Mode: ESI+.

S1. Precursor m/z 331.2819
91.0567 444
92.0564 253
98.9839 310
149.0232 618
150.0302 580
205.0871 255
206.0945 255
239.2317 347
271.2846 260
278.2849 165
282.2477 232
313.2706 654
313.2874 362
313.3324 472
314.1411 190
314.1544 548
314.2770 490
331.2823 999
Precursor loses H2O to 313.2706. Observed at 155 s.

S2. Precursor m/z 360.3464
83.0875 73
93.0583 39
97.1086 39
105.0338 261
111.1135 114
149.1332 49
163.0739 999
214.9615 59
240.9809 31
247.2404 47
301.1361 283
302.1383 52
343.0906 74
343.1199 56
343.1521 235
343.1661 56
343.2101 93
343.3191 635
Composition C21H46NO3+; not identified further. This scan alone may not settle the call. Observed at 211 s.

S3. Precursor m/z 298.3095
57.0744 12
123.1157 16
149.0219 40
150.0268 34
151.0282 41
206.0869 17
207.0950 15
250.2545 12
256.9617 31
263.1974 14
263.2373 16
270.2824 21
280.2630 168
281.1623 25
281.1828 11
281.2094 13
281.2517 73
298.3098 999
Ion formula probably C19H40NO+. This scan alone may not settle the call. Observed at 72 s.

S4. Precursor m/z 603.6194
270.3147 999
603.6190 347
Ion formula probably C40H79N2O+. Another ion of the same compound would help confirm this. Observed at 205 s.
Peak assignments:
- 270.3147 = C18H40N+
- 603.6190 = C40H79N2O+ precursor

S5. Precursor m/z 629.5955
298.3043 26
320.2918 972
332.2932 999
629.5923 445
Ion formula probably C39H78N2NaO2+. Another ion of the same compound would help confirm this. Observed at 218 s.
Peak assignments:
- 320.2918 = C19H39NNaO+
- 629.5923 = C39H78N2NaO2+ precursor

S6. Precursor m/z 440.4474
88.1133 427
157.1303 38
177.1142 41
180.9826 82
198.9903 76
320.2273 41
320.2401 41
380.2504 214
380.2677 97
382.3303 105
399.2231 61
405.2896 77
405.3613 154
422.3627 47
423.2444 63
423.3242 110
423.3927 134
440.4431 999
Ion formula probably C28H58NO2+. Observed at 164 s.

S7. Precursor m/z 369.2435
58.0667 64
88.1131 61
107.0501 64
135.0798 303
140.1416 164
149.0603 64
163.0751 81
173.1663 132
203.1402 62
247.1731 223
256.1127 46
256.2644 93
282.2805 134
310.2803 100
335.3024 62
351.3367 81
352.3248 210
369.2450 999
By mass alone: 107.0501 C7H7O+. Observed at 135 s.

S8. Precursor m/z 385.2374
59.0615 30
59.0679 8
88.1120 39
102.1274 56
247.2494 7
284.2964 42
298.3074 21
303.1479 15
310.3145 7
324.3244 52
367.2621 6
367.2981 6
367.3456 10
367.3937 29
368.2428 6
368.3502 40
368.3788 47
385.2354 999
By mass alone: 102.1274 C6H16N+, 88.1120 C5H14N+. Observed at 186 s.

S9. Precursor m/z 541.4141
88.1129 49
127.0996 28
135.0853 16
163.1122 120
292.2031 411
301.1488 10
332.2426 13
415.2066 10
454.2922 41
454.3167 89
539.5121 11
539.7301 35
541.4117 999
By mass alone: 163.1122 C11H15O+, 88.1129 C5H14N+. Observed at 51 s.

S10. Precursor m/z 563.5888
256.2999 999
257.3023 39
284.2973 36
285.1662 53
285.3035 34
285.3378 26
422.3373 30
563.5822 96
Ion formula probably C37H75N2O+. Observed at 179 s.
Peak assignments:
- 256.2999 = C17H38N+
- 563.5822 = C37H75N2O+ precursor

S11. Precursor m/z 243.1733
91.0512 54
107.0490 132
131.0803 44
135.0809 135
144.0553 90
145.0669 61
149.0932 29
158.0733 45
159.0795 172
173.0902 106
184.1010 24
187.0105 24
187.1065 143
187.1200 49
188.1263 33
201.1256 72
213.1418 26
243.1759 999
Precursor loses C3H6 to 201.1256. By mass alone: 135.0809 C9H11O+. Observed at 64 s.

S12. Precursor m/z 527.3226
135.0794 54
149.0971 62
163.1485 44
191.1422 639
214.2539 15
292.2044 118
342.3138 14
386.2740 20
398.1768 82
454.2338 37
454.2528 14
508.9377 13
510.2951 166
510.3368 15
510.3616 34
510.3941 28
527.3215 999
Precursor loses NH3 to 510.2951. By mass alone: 163.1485 C12H19+. Candidate ion formulas, none certain: C27H44N4NaO5+, score 0.16. Observed at 92 s.

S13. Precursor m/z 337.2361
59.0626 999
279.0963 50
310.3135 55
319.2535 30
Composition C18H34NaO4+; not identified further. Another ion of the same compound would help confirm this. Observed at 143 s.

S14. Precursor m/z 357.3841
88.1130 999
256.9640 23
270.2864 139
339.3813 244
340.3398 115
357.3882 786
By mass alone: 88.1130 C5H14N+. Candidate ion formulas, none certain: C22H49N2O+, score 0.28. Observed at 157 s.

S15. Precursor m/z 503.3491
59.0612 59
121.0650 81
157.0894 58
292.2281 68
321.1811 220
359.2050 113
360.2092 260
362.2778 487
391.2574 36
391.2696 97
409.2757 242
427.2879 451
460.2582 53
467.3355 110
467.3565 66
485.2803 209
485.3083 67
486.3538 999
By mass alone: 121.0650 C8H9O+, 59.0612 C2H7N2+. Observed at 86 s.

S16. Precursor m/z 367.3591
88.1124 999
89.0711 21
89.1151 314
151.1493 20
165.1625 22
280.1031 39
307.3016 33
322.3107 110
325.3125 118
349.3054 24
Ion formula probably C24H47O2+. Some main peaks are unassigned, so the spectrum may be mixed. Observed at 166 s.

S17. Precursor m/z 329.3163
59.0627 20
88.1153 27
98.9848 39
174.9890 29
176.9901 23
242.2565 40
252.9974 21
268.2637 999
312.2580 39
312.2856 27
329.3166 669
Ion formula probably C19H41N2O2+. Another ion of the same compound would help confirm this. Observed at 78 s.
Peak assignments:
- 268.2637 = C17H34NO+ (C2H7NO lost)
- 329.3166 = C19H41N2O2+ precursor

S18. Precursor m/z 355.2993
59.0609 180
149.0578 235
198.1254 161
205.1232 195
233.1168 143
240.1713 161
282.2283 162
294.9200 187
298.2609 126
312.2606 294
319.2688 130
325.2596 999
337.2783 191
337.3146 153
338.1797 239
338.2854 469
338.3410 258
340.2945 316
By mass alone: 59.0609 C2H7N2+. Observed at 57 s.

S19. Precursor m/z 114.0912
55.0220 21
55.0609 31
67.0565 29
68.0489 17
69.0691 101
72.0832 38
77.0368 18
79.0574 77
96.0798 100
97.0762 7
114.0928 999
Precursor loses H2O to 96.0798, CH3NO to 69.0691, C2H6O to 68.0489. By mass alone: 69.0691 C5H9+, 68.0489 C4H6N+. Observed at 147 s.

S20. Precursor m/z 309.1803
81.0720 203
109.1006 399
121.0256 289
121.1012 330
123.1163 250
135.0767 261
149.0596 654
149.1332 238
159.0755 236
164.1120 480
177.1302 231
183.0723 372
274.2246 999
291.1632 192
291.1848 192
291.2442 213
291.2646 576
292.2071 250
By mass alone: 159.0755 C6H11N2O3+, 149.1332 C11H17+, 123.1163 C9H15+, 121.1012 C9H13+, 109.1006 C8H13+. Observed at 93 s.

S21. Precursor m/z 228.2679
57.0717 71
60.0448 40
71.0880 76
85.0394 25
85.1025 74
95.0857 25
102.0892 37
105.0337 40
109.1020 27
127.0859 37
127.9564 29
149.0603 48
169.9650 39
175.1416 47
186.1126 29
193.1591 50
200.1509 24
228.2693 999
Unassigned. Observed at 75 s.

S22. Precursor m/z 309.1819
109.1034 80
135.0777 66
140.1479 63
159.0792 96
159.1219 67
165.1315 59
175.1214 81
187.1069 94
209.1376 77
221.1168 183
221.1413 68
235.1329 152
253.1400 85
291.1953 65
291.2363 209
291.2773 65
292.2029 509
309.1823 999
No confident match or formula. Observed at 55 s.

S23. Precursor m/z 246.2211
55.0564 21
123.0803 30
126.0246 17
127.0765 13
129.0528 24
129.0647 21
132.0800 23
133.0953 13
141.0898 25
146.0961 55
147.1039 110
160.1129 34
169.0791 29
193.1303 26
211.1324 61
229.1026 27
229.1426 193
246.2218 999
By mass alone: 160.1129 C11H14N+, 146.0961 C10H12N+, 132.0800 C9H10N+. Observed at 160 s.

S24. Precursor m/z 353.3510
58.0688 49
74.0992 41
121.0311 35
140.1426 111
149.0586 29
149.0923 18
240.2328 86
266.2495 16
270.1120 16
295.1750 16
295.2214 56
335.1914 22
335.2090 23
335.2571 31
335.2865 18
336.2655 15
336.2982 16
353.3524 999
By mass alone: 140.1426 C9H18N+. Observed at 68 s.

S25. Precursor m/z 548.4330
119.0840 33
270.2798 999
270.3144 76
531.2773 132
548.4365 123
Candidate ion formulas, none certain: C33H58NO5+, score 0.65. Under C33H58NO5+: assigned ions: 270.3144 C18H40N+, 270.2798 C17H36NO+. Observed at 156 s.

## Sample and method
Species: Mus musculus
Study design: Male C57BL6 mice were fed control or high-fat diet, some given streptozotocin, and some switched back from high-fat to control chow (diet reversal). Plasma, sciatic nerve and dorsal root ganglia were collected at 16 or 24 weeks of age to study effects on neuropathy by lipidomics.
Material: dorsal root ganglia
Strain: C57BL/6
Treatment: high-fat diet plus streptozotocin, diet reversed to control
Time: 24 weeks of age
Data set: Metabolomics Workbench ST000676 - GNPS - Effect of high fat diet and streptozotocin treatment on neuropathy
